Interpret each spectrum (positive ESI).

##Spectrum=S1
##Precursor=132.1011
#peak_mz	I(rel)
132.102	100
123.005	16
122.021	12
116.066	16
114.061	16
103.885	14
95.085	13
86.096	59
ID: Neutral losses: CH2O2 to 86.096. Fragments with one fitting formula: 86.096 C5H12N+. Possible markers: 86.096 (leucine or isoleucine immonium). tR 3.4 min.

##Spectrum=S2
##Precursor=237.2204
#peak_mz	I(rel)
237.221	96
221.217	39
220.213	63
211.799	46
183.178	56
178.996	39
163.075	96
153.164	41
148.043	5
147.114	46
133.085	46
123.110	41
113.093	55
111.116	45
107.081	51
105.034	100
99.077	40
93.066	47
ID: Tentative composition C16H29O+. A better scan would help confirm this. Much of the strong signal is not assigned to this ion. tR 5.9 min.

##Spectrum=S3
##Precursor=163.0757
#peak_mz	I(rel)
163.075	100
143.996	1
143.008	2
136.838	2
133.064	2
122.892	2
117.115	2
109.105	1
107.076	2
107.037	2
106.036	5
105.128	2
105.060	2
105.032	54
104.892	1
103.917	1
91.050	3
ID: Composition C10H11O2+; not identified further. A better scan would help confirm this. tR 6.0 min.

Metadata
Organism: Homo sapiens
Mass spectrometer: maXis
Preparation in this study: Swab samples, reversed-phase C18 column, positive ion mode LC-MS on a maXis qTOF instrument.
Method: C18 column, positive mode, maXis
Material: swab, ear
Dataset: Surferbiome Morocco
Keywords: surferbiome, americangut
